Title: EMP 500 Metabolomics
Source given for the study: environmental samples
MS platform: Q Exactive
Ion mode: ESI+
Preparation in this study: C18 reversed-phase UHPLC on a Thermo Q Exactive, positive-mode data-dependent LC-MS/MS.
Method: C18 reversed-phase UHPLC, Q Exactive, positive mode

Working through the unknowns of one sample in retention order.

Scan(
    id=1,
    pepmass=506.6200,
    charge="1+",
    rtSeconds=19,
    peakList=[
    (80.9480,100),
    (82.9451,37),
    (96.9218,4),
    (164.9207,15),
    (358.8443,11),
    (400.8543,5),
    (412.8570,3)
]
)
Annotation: Likely inorganic or metal-containing ion. Confidence 0.80.

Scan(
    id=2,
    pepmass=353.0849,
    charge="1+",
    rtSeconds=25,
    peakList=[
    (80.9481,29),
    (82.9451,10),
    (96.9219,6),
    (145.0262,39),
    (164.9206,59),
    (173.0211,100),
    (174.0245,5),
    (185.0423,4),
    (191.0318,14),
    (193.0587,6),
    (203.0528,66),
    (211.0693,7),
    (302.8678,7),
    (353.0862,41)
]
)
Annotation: Best ion formula, uncertain: C14H18NaO9+. This ion alone may not settle the call. Confidence 0.72.
Peaks:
  m/z 353.0862 C14H18NaO9+ precursor
  m/z 203.0528 C6H12NaO6+ (C8H6O3 lost)
  m/z 191.0318 C8H8NaO4+ (C6H10O5 lost)
  m/z 185.0423 C6H10NaO5+ (C8H8O4 lost)
  m/z 173.0211 C8H6NaO3+ (C6H12O6 lost)
  m/z 145.0262 C7H6NaO2+

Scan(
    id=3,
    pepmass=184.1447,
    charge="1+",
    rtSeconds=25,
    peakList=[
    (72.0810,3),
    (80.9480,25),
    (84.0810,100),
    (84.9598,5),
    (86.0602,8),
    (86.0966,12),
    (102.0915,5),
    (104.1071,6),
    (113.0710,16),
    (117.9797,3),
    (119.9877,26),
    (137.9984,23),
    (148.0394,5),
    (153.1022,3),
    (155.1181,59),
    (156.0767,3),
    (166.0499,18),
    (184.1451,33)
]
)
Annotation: Likely formula C9H17N3O ([M+H]+, ion C9H18N3O+). Confidence 0.70.
Peaks:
  m/z 184.1451 C9H18N3O+ precursor
  m/z 155.1181 C8H15N2O+ (CH3N lost)
  m/z 113.0710 C5H9N2O+ (C4H9N lost)
  m/z 104.1071 C5H14NO+ (C4H4N2 lost)
  m/z 102.0915 C5H12NO+ (C4H6N2 lost)
  m/z 86.0966 C5H12N+ (C4H6N2O lost)
  m/z 86.0602 C4H8NO+ (C5H10N2 lost)
  m/z 84.0810 C5H10N+ (C4H8N2O lost)

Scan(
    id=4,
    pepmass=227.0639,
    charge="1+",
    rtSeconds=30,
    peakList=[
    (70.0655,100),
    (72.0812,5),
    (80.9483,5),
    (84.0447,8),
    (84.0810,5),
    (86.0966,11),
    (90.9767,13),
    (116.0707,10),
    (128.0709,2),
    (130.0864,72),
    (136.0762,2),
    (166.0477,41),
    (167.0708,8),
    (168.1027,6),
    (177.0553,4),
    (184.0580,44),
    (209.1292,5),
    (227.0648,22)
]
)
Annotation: Best ion formula, uncertain: C7H12N2NaO5+. Confidence 0.57.
Peaks:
  m/z 227.0648 C7H12N2NaO5+ precursor
  m/z 184.0580 C6H11NNaO4+ (HNCO lost)
  m/z 166.0477 C6H9NNaO3+ (CH3NO2 lost)
  m/z 130.0864 C6H12NO2+ (CNNaO3 lost)
  m/z 116.0707 C5H10NO2+ (C2H2NNaO3 lost)
  m/z 86.0966 C5H12N+ (C2NNaO5 lost)
  m/z 84.0810 C5H10N+ (C2H2NNaO5 lost)
  m/z 84.0447 C4H6NO+ (C3H6NNaO4 lost)
  m/z 72.0812 C4H10N+ (C3H2NNaO5 lost)
  m/z 70.0655 C4H8N+ (C3H4NNaO5 lost)

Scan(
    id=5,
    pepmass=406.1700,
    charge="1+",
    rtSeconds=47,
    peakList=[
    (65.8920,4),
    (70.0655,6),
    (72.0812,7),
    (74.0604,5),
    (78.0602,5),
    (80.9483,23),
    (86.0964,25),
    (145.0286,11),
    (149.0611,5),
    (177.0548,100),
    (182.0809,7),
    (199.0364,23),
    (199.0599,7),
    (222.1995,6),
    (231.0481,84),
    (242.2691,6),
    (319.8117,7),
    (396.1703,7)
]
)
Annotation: Low-mass fragments fit 86.0964 C5H12N+, 72.0812 C4H10N+, 70.0655 C4H8N+. Often a marker: 86.0964 (leucine or isoleucine immonium); isomers are possible.

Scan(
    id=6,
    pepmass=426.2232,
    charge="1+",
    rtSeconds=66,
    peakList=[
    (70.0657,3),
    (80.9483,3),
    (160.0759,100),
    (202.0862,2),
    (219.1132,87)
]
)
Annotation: Tentative formulas, best first: C20H32N3O7+, score 0.18.

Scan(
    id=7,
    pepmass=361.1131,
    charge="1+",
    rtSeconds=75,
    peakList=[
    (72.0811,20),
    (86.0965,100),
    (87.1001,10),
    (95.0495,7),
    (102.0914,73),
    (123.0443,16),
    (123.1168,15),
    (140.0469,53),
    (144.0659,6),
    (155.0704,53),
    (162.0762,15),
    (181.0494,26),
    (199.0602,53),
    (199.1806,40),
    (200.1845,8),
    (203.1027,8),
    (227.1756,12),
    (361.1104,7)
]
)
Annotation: Losses from the precursor: C6H10O5 to 199.0602, C6H12O6 to 181.0494. Low-mass fragments fit 144.0659 C6H10NO3+, 123.1168 C9H15+, 86.0965 C5H12N+, 72.0811 C4H10N+. Often a marker: 86.0965 (leucine or isoleucine immonium); isomers are possible.

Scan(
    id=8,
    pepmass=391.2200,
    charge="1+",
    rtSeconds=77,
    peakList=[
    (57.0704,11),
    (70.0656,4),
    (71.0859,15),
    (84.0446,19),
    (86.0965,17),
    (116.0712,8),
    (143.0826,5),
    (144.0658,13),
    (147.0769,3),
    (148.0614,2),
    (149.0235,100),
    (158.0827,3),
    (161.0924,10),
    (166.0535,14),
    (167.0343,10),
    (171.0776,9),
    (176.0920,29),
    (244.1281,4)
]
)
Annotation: Best ion formula, uncertain: C19H32N2NaO5+. Confidence 0.86.
Structure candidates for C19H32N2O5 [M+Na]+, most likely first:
  O=C(O)CCCCCCC1C(=O)NC(=O)N1CCC(O)C1CCCCC1 26%
  none of these 74%
Peaks:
  m/z 176.0920 C7H14NO4+
  m/z 167.0343 C8H7O4+
  m/z 166.0535 C11H6N2+•
  m/z 161.0924 C6H13N2O3+
  m/z 149.0235 C8H5O3+
  m/z 144.0658 C6H10NO3+
  m/z 116.0712 C5H10NO2+
  m/z 86.0965 C5H12N+
  m/z 84.0446 C4H6NO+
  m/z 71.0859 C5H11+
  m/z 57.0704 C4H9+

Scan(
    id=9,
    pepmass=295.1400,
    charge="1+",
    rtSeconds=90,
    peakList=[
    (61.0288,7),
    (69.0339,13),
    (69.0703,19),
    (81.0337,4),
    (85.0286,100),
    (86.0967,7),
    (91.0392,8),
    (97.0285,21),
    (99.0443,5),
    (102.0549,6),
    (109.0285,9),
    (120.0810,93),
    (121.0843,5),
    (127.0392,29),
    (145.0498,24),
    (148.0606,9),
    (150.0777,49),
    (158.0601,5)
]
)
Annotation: Low-mass fragments fit 120.0810 C8H10N+, 102.0549 C4H8NO2+, 91.0392 C3H7O3+, 86.0967 C5H12N+, 85.0286 C4H5O2+, 69.0703 C5H9+, 61.0288 C2H5O2+. Often a marker: 120.0810 (phenylalanine immonium); isomers are possible.

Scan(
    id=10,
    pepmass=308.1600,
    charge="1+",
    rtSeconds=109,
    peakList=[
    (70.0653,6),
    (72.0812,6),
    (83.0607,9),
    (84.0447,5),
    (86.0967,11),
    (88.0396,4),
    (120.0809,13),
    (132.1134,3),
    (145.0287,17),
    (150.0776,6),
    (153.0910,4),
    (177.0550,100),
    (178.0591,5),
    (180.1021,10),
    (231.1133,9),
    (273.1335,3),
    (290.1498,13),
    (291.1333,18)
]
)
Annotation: [M+H]+ of C15H21N3O4; best candidate, uncertain: COc1cc(C=CC(=O)NCCCCNC(N)=O)ccc1O. Likely class: Cinnamic acids and derivatives. Confidence 0.65.
Structure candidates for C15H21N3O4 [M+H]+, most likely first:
  COc1cc(C=CC(=O)NCCCCNC(N)=O)ccc1O 65%
  COc1cc(C=CC(=O)N(CCCCO)C(=N)N)ccc1O (in silico) 3%
  none of these 32%
Peaks:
  m/z 291.1333 C15H19N2O4+ (NH3 lost)
  m/z 290.1498 C15H20N3O3+ (H2O lost)
  m/z 231.1133 C13H15N2O2+ (C2H7NO2 lost)
  m/z 180.1021 C10H14NO2+ (C5H8N2O2 lost)
  m/z 177.0550 C10H9O3+ (C5H13N3O lost)
  m/z 153.0910 C9H13O2+ (C6H9N3O2 lost)
  m/z 145.0287 C9H5O2+ (C6H17N3O2 lost)
  m/z 120.0809 C8H10N+ (C7H12N2O4 lost)
  m/z 86.0967 C5H12N+
  m/z 84.0447 C4H6NO+
  m/z 83.0607 C4H7N2+
  m/z 72.0812 C4H10N+
  m/z 70.0653 C4H8N+

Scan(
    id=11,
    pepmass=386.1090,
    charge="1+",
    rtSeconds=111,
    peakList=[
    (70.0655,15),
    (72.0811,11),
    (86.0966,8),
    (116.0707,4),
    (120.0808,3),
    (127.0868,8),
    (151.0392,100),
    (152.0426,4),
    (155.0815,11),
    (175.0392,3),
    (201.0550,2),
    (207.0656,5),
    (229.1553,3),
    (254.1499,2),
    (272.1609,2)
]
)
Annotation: Best ion formula, uncertain: C16H20NO10+. This ion alone may not settle the call. Confidence 0.75.
Peaks:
  m/z 207.0656 C11H11O4+ (C5H9NO6 lost)
  m/z 151.0392 C8H7O3+

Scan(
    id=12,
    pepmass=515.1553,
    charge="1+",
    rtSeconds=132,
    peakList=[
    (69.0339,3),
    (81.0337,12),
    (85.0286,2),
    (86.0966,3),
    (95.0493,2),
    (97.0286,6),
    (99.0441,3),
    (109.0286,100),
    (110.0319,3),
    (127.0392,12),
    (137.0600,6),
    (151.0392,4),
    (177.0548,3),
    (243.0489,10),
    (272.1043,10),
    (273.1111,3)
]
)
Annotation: Tentative formulas, best first: C26H27O11+, score 0.54. Under C26H27O11+: fragments: 243.0489 C10H11O7+, 151.0392 C8H7O3+, 137.0600 C8H9O2+, 127.0392 C6H7O3+, 109.0286 C6H5O2+, 97.0286 C5H5O2+, 81.0337 C5H5O+.

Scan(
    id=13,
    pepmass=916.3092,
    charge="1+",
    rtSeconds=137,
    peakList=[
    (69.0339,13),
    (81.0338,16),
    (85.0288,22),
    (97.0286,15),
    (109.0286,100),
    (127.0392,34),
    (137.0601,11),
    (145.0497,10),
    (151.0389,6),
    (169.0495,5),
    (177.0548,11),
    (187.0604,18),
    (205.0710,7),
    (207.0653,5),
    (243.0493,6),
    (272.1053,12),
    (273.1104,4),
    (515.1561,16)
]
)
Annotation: Low-mass fragments fit 85.0288 C4H5O2+, 69.0339 C4H5O+.

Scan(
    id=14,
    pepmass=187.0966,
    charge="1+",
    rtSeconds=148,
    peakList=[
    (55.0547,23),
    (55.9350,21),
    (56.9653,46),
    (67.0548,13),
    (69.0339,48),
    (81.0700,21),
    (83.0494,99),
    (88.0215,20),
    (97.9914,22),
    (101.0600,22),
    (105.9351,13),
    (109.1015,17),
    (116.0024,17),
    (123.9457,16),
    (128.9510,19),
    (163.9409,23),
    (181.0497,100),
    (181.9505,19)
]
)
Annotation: The ion is C9H15O4+. A better scan would help confirm this. Some main peaks are unassigned, so the spectrum may be mixed.

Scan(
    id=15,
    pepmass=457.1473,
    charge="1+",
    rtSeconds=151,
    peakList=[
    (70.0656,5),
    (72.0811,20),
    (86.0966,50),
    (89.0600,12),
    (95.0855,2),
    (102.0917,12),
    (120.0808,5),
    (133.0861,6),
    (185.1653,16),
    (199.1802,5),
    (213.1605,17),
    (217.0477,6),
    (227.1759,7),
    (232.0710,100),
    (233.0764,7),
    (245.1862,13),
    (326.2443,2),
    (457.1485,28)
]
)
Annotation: Low-mass fragments fit 89.0600 C4H9O2+, 86.0966 C5H12N+, 72.0811 C4H10N+, 70.0656 C4H8N+. Often a marker: 86.0966 (leucine or isoleucine immonium); isomers are possible.

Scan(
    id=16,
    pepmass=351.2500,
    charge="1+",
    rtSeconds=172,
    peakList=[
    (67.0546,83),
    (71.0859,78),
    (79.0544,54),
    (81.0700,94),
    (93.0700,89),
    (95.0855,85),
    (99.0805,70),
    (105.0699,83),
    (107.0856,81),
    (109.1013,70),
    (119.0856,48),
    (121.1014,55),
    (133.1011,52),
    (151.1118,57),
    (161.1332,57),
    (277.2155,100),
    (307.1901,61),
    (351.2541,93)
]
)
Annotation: A weak lead: MG 18:3;O, C21H36O5, [M+H-H2O]+. Confidence 0.63.
Peaks:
  m/z 351.2541 C21H35O4+ precursor
  m/z 307.1901 C18H27O4+ (C3H8 lost)
  m/z 277.2155 C18H29O2+ (C3H6O2 lost)
  m/z 161.1332 C12H17+ (C9H18O4 lost)
  m/z 151.1118 C10H15O+
  m/z 133.1011 C10H13+
  m/z 121.1014 C9H13+
  m/z 119.0856 C9H11+
  m/z 109.1013 C8H13+
  m/z 107.0856 C8H11+
  m/z 105.0699 C8H9+
  m/z 99.0805 C6H11O+
  m/z 95.0855 C7H11+
  m/z 93.0700 C7H9+
  m/z 81.0700 C6H9+
  m/z 79.0544 C6H7+
  m/z 71.0859 C5H11+
  m/z 67.0546 C5H7+

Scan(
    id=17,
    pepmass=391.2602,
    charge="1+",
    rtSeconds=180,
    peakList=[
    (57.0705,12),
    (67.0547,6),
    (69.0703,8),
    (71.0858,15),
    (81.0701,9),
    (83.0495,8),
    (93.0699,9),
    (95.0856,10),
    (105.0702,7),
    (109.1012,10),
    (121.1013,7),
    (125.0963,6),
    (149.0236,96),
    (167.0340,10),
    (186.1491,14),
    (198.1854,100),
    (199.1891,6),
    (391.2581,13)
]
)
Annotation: Low-mass fragments fit 121.1013 C9H13+, 109.1012 C8H13+, 105.0702 C8H9+, 95.0856 C7H11+, 93.0699 C7H9+, 81.0701 C6H9+, 71.0858 C5H11+, 69.0703 C5H9+, 67.0547 C5H7+, 57.0705 C4H9+. Tentative formulas, best first: C22H35N2O4+, score 0.20.

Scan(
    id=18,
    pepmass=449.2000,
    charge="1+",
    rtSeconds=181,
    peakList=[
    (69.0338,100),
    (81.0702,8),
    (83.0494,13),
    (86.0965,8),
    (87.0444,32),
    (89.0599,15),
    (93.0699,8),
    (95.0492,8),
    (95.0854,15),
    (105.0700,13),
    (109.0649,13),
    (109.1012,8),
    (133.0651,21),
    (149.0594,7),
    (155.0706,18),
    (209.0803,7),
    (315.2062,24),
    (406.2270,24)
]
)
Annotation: [M+H]+ of C20H32O11; best candidate, uncertain: CC(O)CC(=O)OC(C)CC(=O)OC(C)CC(=O)OC(C)CC(=O)OC(C)CC(=O)O. A better scan would help confirm this. Confidence 0.61.
Structure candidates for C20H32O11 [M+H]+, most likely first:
  CC(O)CC(=O)OC(C)CC(=O)OC(C)CC(=O)OC(C)CC(=O)OC(C)CC(=O)O 61%
  none of these 39%
Peaks:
  m/z 209.0803 C11H13O4+
  m/z 155.0706 C8H11O3+
  m/z 149.0594 C9H9O2+
  m/z 133.0651 C9H9O+
  m/z 109.1012 C8H13+
  m/z 109.0649 C7H9O+
  m/z 105.0700 C8H9+
  m/z 95.0854 C7H11+
  m/z 95.0492 C6H7O+
  m/z 93.0699 C7H9+
  m/z 89.0599 C4H9O2+
  m/z 87.0444 C4H7O2+
  m/z 83.0494 C5H7O+
  m/z 81.0702 C6H9+
  m/z 69.0338 C4H5O+

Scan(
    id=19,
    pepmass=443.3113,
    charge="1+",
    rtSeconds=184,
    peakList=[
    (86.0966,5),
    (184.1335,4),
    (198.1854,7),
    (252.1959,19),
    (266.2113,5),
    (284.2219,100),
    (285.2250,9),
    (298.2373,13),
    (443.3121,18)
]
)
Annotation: Likely formula C23H42N2O6 ([M+H]+, ion C23H43N2O6+). Likely class: Carboxylic acids and derivatives. Confidence 0.79.
Peaks:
  m/z 443.3121 C23H43N2O6+ precursor
  m/z 298.2373 C17H32NO3+ (C6H11NO3 lost)
  m/z 284.2219 C16H30NO3+ (C7H13NO3 lost)
  m/z 266.2113 C16H28NO2+ (C7H15NO4 lost)
  m/z 252.1959 C15H26NO2+ (C8H17NO4 lost)
  m/z 198.1854 C12H24NO+
  m/z 184.1335 C10H18NO2+
  m/z 86.0966 C5H12N+

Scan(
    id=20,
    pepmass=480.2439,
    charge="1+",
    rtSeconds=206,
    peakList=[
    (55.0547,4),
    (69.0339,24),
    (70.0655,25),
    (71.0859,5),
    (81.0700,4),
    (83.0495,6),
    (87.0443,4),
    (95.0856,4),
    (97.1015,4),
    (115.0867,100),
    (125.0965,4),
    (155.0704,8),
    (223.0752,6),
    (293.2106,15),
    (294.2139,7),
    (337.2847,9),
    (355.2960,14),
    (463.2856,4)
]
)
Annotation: The ion is C21H38NO11+. A better scan would help confirm this. Some main peaks are unassigned, so the spectrum may be mixed.

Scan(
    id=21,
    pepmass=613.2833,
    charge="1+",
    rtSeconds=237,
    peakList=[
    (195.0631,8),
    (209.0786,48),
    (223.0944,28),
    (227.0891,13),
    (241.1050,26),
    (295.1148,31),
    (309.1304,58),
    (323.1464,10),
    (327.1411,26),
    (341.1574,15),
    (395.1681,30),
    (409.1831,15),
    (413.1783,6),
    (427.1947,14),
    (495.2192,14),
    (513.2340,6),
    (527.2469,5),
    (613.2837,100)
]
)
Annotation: Likely formula C28H46O13 ([M+Na]+, ion C28H46NaO13+). A better scan would help confirm this. Confidence 0.81.
Peaks:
  m/z 613.2837 C28H46NaO13+ precursor
  m/z 495.2192 C23H36NaO10+ (C5H10O3 lost)
  m/z 413.1783 C18H30NaO9+
  m/z 409.1831 C19H30NaO8+
  m/z 341.1574 C15H26NaO7+
  m/z 327.1411 C14H24NaO7+
  m/z 323.1464 C15H24NaO6+
  m/z 309.1304 C14H22NaO6+
  m/z 295.1148 C13H20NaO6+
  m/z 241.1050 C10H18NaO5+
  m/z 227.0891 C9H16NaO5+
  m/z 223.0944 C10H16NaO4+
  m/z 209.0786 C9H14NaO4+
  m/z 195.0631 C8H12NaO4+

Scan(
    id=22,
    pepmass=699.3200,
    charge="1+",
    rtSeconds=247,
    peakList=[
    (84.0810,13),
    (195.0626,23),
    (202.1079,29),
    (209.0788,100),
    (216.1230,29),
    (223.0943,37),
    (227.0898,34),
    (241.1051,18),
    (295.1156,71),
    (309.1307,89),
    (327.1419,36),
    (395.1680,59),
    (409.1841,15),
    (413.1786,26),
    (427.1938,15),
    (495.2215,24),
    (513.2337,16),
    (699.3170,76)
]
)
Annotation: Low-mass fragments fit 84.0810 C5H10N+.

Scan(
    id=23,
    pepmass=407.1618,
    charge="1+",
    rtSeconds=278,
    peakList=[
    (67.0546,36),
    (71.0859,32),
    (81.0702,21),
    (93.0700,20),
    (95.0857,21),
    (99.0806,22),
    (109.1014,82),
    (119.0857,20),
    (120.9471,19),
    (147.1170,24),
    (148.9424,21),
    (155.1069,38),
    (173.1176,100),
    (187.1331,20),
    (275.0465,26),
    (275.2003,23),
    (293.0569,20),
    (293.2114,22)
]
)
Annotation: Low-mass fragments fit 147.1170 C11H15+, 119.0857 C9H11+, 109.1014 C8H13+, 95.0857 C7H11+, 93.0700 C7H9+, 81.0702 C6H9+, 71.0859 C5H11+, 67.0546 C5H7+. Tentative formulas, best first: C21H28O6P+, score 0.47.

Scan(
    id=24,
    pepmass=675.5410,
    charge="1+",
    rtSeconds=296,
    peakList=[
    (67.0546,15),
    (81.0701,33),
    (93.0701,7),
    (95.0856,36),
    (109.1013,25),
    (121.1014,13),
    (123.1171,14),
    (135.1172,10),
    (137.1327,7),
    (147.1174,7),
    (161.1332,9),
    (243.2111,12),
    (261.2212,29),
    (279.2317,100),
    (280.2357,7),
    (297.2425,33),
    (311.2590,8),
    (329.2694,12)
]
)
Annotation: Tentative formulas, best first: C38H75O9+, score 0.58. Top candidate: [M+H]+ of C38H74O9. Under C38H75O9+: peaks explained: 329.2694 C19H37O4+, 311.2590 C19H35O3+, 297.2425 C18H33O3+, 279.2317 C18H31O2+, 261.2212 C18H29O+, 243.2111 C18H27+, 161.1332 C12H17+, 147.1174 C11H15+, 137.1327 C10H17+, 135.1172 C10H15+, 123.1171 C9H15+, 121.1014 C9H13+, 109.1013 C8H13+, 95.0856 C7H11+, 93.0701 C7H9+, 81.0701 C6H9+, 67.0546 C5H7+.

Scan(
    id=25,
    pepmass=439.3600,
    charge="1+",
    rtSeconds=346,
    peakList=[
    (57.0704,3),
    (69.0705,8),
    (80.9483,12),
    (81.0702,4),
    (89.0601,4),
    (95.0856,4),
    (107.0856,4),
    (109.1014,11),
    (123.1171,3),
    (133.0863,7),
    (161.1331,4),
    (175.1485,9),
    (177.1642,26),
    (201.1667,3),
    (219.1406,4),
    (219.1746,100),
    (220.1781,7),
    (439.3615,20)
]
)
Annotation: Likely formula C30H46O2 ([M+H]+, ion C30H47O2+). Likely class: Prenol lipids. Confidence 0.72.
Peaks:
  m/z 439.3615 C30H47O2+ precursor
  m/z 219.1746 C15H23O+
  m/z 177.1642 C13H21+
  m/z 175.1485 C13H19+
  m/z 161.1331 C12H17+
  m/z 109.1014 C8H13+
  m/z 107.0856 C8H11+
  m/z 95.0856 C7H11+
  m/z 81.0702 C6H9+
  m/z 69.0705 C5H9+

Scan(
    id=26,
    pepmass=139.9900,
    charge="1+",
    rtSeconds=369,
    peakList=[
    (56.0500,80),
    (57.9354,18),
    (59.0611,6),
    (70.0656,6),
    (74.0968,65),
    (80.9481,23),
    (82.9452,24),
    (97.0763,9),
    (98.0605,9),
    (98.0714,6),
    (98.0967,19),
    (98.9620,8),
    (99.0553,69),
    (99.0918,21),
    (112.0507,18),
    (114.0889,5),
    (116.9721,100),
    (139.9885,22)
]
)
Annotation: Not annotated.
